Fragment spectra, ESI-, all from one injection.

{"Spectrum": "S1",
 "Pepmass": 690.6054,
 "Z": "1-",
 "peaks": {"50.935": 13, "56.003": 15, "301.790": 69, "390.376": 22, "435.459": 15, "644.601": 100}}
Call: Composition C43H80NO5-; not identified further. This scan alone may not settle the call. It comes off at 7.5 min. Energy setting: 40.

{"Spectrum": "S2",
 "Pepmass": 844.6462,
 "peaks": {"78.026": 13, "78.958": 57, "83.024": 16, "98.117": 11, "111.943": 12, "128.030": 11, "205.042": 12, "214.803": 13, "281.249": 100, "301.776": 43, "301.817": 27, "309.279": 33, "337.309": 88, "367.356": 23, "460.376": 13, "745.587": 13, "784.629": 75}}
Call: Tentative composition C48H91ClNO8-. This ion alone may not settle the call. It comes off at 7.5 min. Energy setting: 40.

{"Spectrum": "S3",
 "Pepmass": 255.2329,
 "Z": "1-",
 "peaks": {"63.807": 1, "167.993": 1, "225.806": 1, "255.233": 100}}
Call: Tentative composition C16H31O2-. This scan alone may not settle the call. It comes off at 7.5 min. Energy setting: 40.

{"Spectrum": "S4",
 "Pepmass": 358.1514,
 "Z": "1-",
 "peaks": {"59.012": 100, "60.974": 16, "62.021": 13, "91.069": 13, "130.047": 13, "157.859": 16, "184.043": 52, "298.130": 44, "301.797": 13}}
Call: Tentative composition C16H24NO8-. It comes off at 7.6 min. Energy setting: 40.

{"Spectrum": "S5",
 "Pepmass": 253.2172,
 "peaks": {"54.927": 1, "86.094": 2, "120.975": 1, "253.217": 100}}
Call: Tentative composition C16H29O2-. This scan alone may not settle the call. It comes off at 7.6 min. Energy setting: 40.

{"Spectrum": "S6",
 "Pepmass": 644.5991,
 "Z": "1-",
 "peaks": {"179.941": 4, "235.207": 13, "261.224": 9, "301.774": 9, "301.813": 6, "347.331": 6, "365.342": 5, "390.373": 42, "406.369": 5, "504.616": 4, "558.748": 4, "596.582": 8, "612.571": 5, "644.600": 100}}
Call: Tentatively the lipid Cer 42:3;O2 (C42H79NO3, [M-H]-). It comes off at 7.5 min. Energy setting: 40.
Peak assignments: m/z 235.207 C16H27O- | m/z 347.331 C24H43O- | m/z 365.342 C24H45O2- | m/z 390.373 C26H48NO- | m/z 406.369 C26H48NO2- | m/z 612.571 C41H74NO2- (loss of CH4O) | m/z 644.600 C42H78NO3- (precursor)

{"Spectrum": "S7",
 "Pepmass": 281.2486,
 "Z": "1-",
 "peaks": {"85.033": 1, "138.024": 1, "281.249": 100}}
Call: Tentative composition C18H33O2-. This scan alone may not settle the call. It comes off at 7.5 min. Energy setting: 40.

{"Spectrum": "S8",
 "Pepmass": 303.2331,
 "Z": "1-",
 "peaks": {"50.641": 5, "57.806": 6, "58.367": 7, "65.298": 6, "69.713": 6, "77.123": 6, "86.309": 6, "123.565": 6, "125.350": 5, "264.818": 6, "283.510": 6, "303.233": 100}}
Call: Tentative composition C20H31O2-. This scan alone may not settle the call. It comes off at 7.6 min. Energy setting: 40.

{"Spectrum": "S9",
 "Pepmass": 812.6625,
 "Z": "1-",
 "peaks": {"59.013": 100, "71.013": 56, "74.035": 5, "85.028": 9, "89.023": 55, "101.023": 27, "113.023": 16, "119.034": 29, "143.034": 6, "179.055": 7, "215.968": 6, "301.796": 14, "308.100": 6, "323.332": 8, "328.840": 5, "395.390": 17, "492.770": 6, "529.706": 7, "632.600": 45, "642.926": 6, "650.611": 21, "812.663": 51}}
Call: Composition C47H90NO9-; not identified further. It comes off at 7.6 min. Energy setting: 40.

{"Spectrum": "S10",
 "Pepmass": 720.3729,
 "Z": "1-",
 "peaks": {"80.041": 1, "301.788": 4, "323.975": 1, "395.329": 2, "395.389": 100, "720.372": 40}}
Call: Tentative formulas, best first: C34H59NO13P- (score 0.47, explains 80%). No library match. It comes off at 7.5 min. Energy setting: 40.

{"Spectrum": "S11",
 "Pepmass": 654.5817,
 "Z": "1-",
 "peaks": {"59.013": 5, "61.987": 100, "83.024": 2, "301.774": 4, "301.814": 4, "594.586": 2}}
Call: Reads as inorganic or metal-containing ion. This scan alone may not settle the call. It comes off at 7.6 min. Energy setting: 40.

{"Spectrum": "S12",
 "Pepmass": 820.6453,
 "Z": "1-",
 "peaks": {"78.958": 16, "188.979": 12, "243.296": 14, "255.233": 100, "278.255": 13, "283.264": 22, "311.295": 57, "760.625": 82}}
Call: Tentatively the lipid PC O-36:0 (C44H90NO7P, [M+HCOO]-). It comes off at 7.5 min. Energy setting: 40.
Peak assignments: m/z 78.958 O3P- | m/z 255.233 C16H31O2- | m/z 283.264 C18H35O2- | m/z 311.295 C20H39O2-

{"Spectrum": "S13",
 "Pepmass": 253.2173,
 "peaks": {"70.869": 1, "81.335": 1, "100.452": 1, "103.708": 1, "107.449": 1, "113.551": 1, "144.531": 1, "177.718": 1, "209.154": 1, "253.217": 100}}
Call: Tentative composition C16H29O2-. This scan alone may not settle the call. It comes off at 7.5 min. Energy setting: 40.

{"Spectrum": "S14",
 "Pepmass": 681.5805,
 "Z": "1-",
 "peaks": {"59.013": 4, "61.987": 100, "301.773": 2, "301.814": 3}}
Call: Reads as inorganic or metal-containing ion. This scan alone may not settle the call. It comes off at 7.5 min. Energy setting: 40.

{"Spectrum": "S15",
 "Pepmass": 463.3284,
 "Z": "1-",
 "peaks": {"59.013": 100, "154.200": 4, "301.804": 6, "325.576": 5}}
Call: Tentative composition C24H47O8-. It comes off at 7.5 min. Energy setting: 40.

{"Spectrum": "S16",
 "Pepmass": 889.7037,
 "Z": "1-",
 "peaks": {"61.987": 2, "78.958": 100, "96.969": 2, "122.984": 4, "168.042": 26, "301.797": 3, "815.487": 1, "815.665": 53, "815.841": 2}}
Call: Composition C49H98N2O9P-; not identified further. It comes off at 7.6 min. Energy setting: 40.

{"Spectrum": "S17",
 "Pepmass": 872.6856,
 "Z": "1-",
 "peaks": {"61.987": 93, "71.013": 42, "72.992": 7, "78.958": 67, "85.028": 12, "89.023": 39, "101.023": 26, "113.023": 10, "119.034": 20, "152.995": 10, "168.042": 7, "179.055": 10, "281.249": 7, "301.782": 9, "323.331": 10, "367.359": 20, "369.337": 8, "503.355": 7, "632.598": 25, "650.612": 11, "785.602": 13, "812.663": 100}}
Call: Composition C49H94NO11-; not identified further. It comes off at 7.5 min. Energy setting: 40.

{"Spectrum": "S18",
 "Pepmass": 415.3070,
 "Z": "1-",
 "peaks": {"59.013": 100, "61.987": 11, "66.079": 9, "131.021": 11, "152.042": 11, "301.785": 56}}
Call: Tentative composition C23H43O6-. This scan alone may not settle the call. It comes off at 7.5 min. Energy setting: 40.

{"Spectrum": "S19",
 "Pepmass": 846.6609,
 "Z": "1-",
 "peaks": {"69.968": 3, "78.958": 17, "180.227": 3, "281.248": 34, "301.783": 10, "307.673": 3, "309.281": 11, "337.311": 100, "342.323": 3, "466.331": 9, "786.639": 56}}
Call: Tentatively the lipid PC O-38:1 (C46H92NO7P, [M+HCOO]-). It comes off at 7.6 min. Energy setting: 40.
Peak assignments: m/z 78.958 O3P- | m/z 281.248 C18H33O2- | m/z 337.311 C22H41O2- | m/z 466.331 C23H49NO6P- | m/z 786.639 C45H89NO7P- (loss of C2H4O2)

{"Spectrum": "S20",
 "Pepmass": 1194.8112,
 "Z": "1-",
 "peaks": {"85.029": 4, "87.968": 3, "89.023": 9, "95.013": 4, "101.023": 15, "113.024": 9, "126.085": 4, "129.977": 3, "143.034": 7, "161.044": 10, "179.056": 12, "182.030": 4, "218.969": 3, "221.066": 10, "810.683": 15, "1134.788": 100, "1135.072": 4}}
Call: C62H116NO20-; most likely C60H113NO18 as [M+CH3COO]-. No structure assigned. Class: Sphingolipids. It comes off at 7.6 min. Energy setting: 40.
Peak assignments: m/z 89.023 C3H5O3- | m/z 95.013 C5H3O2- | m/z 101.023 C4H5O3- | m/z 113.024 C5H5O3- | m/z 161.044 C6H9O5- | m/z 179.056 C6H11O6- | m/z 221.066 C8H13O7- | m/z 810.683 C48H92NO8- | m/z 1134.788 C60H112NO18- (loss of C2H4O2)
Ranked candidates for C60H113NO18 [M+CH3COO]-: CCCCCCCCCCCCCC=CC(O)C(COC1OC(CO)C(OC2OC(CO)C(OC3OC(CO)C(O)C(O)C3O)C(O)C2O)C(O)C1O)NC(=O)CCCCCCCCCCCCCCCCCCCCCCC 0.15 | CCCCCCCCCCCCCC=CC(O)C(COC1OC(CO)C(O)C(OC2OC(CO)C(O)C(O)C2O)C1OC1OC(CO)C(O)C(O)C1O)NC(=O)CCCCCCCCCCCCCCCCCCCCCCC 0.09 | CCCCCCCCCCCCCC=CC(O)C(COC1OC(COC2OC(CO)C(OC3OC(CO)C(O)C(O)C3O)C(O)C2O)C(O)C(O)C1O)NC(=O)CCCCCCCCCCCCCCCCCCCCCCC 0.08 | iGb3Cer d18:1/24:0, CCCCCCCCCCCCCC=CC(O)C(COC1OC(CO)C(OC2OC(CO)C(O)C(OC3OC(CO)C(O)C(O)C3O)C2O)C(O)C1O)NC(=O)CCCCCCCCCCCCCCCCCCCCCCC 0.06 | something else 0.62

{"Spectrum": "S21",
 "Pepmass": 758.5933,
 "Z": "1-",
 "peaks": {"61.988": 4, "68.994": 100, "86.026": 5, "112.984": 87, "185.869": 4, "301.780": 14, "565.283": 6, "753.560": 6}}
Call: Tentative composition C44H81NNaO7-. This ion alone may not settle the call. It comes off at 7.5 min. Energy setting: 40.

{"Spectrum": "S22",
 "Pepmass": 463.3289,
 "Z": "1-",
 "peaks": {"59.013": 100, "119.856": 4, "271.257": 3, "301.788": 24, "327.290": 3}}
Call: Tentative composition C24H47O8-. This scan alone may not settle the call. It comes off at 7.6 min. Energy setting: 40.

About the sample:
Sample origin: Homo sapiens; Rickettsia parkeri
Acquired on: Thermo Q Exactive HF hybrid Orbitrap
Time: 4 days
Treatment: Rickettsia parkeri infection
Strain: A549
Material: A549 cells
Study: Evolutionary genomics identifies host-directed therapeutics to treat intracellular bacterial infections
